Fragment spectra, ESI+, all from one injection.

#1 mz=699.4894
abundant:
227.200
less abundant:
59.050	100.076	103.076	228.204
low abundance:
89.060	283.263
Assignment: Small ions: 103.076 C5H11O2+, 100.076 C5H10NO+, 89.060 C4H9O2+, 59.050 C3H7O+. tR 1687 s.

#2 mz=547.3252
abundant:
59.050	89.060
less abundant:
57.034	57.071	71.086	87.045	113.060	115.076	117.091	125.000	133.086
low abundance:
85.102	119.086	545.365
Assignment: Small ions: 119.086 C9H11+, 117.091 C6H13O2+, 115.076 C6H11O2+, 113.060 C6H9O2+, 89.060 C4H9O2+, 87.045 C4H7O2+, 85.102 C6H13+, 71.086 C5H11+, 59.050 C3H7O+. tR 1689 s.

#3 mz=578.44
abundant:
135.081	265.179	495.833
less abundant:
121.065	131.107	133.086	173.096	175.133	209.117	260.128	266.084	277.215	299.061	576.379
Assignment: Small ions: 121.065 C8H9O+. tR 1681 s.

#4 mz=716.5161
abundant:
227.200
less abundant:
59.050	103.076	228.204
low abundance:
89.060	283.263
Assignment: Small ions: 103.076 C5H11O2+, 89.060 C4H9O2+, 59.050 C3H7O+. tR 1687 s.

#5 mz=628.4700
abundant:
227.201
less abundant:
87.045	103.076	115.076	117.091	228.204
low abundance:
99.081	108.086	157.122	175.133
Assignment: Small ions: 117.091 C6H13O2+, 115.076 C6H11O2+, 103.076 C5H11O2+, 99.081 C6H11O+, 87.045 C4H7O2+. tR 1686 s.

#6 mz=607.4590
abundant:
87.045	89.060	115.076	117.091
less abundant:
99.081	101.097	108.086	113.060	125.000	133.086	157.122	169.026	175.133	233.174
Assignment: Small ions: 117.091 C6H13O2+, 115.076 C6H11O2+, 113.060 C6H9O2+, 101.097 C6H13O+, 99.081 C6H11O+, 89.060 C4H9O2+, 87.045 C4H7O2+. tR 1685 s.

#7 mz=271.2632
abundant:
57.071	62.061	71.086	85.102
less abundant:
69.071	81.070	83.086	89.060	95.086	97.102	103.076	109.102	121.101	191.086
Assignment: Small ions: 103.076 C5H11O2+, 97.102 C7H13+, 89.060 C4H9O2+, 85.102 C6H13+, 83.086 C6H11+, 71.086 C5H11+, 69.071 C5H9+, 62.061 C2H8NO+. tR 1694 s.

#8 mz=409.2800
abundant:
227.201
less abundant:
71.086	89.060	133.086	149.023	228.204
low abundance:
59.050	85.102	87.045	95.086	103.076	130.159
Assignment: Small ions: 95.086 C7H11+, 89.060 C4H9O2+, 87.045 C4H7O2+, 85.102 C6H13+, 71.086 C5H11+, 59.050 C3H7O+. tR 1694 s.

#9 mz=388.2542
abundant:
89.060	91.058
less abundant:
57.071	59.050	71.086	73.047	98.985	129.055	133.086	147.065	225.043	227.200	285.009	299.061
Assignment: Small ions: 129.055 C6H9O3+, 89.060 C4H9O2+, 71.086 C5H11+, 59.050 C3H7O+. tR 1689 s.

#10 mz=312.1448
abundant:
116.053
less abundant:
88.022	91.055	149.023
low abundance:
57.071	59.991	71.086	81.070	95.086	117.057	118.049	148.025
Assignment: Small ions: 91.055 C7H7+, 81.070 C6H9+, 71.086 C5H11+. tR 1694 s.

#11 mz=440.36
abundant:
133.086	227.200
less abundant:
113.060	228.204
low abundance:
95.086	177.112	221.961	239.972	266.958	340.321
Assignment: Small ions: 113.060 C6H9O2+, 95.086 C7H11+. tR 1690 s.

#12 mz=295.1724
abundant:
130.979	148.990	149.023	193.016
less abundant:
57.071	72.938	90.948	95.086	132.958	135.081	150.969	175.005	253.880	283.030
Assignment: Small ions: 135.081 C9H11O+, 95.086 C7H11+. tR 1691 s.

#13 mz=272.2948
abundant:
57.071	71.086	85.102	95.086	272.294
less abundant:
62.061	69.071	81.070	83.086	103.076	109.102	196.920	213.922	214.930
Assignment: Small ions: 85.102 C6H13+, 71.086 C5H11+, 69.071 C5H9+, 62.061 C2H8NO+. tR 1685 s.

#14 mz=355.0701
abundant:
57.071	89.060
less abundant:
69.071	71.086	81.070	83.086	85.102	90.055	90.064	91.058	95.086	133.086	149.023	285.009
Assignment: Small ions: 95.086 C7H11+, 90.055 C3H8NO2+, 89.060 C4H9O2+, 85.102 C6H13+, 83.086 C6H11+, 81.070 C6H9+, 71.086 C5H11+, 69.071 C5H9+. tR 1689 s.

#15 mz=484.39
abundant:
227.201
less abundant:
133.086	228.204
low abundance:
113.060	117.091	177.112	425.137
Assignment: Small ions: 117.091 C6H13O2+, 113.060 C6H9O2+. tR 1681 s.

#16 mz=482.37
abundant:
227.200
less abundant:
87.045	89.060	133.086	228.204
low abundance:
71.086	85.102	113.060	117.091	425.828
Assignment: Small ions: 117.091 C6H13O2+, 113.060 C6H9O2+, 89.060 C4H9O2+, 87.045 C4H7O2+. tR 1686 s.

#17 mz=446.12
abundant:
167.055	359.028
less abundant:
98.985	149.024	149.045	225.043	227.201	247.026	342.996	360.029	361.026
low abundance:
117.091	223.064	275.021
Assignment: Reads as siloxane background ion. tR 1693 s.

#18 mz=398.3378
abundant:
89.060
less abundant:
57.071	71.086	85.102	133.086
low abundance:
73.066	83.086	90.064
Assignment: Small ions: 89.060 C4H9O2+, 85.102 C6H13+, 71.086 C5H11+. tR 1692 s.

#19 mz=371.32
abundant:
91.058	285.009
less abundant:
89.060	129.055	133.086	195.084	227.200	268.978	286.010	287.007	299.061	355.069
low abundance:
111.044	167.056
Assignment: Reads as siloxane background ion. tR 1684 s.

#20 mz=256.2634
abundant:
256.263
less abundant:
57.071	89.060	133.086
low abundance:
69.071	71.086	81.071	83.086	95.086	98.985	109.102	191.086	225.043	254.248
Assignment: Small ions: 83.086 C6H11+, 71.086 C5H11+, 69.071 C5H9+. tR 1691 s.

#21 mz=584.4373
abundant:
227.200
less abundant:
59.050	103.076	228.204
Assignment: Small ions: 103.076 C5H11O2+, 59.050 C3H7O+. tR 1691 s.

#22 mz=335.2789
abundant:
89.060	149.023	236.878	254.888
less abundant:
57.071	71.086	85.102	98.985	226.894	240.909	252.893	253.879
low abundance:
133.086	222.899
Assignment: Small ions: 89.060 C4H9O2+, 85.102 C6H13+, 71.086 C5H11+. tR 1687 s.

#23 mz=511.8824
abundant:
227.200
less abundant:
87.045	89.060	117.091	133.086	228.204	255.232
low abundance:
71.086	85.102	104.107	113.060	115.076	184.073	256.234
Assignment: Small ions: 117.091 C6H13O2+, 115.076 C6H11O2+, 113.060 C6H9O2+, 104.107 C5H14NO+, 89.060 C4H9O2+, 87.045 C4H7O2+, 85.102 C6H13+, 71.086 C5H11+. tR 1685 s.

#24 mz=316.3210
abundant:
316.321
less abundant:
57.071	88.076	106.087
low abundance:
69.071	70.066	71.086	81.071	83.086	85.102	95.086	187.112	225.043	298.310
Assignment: Small ions: 106.087 C4H12NO2+, 95.086 C7H11+, 88.076 C4H10NO+, 85.102 C6H13+, 83.086 C6H11+, 81.071 C6H9+, 71.086 C5H11+, 70.066 C4H8N+, 69.071 C5H9+. tR 1686 s.

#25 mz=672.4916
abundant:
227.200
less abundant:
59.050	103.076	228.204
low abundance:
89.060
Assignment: Small ions: 103.076 C5H11O2+, 59.050 C3H7O+. tR 1683 s.

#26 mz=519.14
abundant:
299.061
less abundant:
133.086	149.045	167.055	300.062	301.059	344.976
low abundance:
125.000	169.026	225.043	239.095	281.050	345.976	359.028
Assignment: Reads as siloxane background ion. tR 1692 s.

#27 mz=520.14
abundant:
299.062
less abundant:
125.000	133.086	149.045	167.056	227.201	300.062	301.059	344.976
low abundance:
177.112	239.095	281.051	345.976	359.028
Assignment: Reads as siloxane background ion. tR 1693 s.

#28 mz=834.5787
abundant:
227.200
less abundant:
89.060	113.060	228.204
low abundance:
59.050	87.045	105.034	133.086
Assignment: Small ions: 113.060 C6H9O2+, 89.060 C4H9O2+, 87.045 C4H7O2+, 59.050 C3H7O+. tR 1691 s.

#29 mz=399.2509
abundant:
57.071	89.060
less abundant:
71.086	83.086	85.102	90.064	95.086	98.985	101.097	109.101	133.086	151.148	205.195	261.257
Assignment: Small ions: 151.148 C11H19+, 109.101 C8H13+, 101.097 C6H13O+, 95.086 C7H11+, 89.060 C4H9O2+, 85.102 C6H13+, 83.086 C6H11+, 71.086 C5H11+. tR 1681 s.

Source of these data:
Organism: Theonella swinhoei
MS platform: Q Exactive
Material: whole sponge
Strain: yellow chemotype
Project: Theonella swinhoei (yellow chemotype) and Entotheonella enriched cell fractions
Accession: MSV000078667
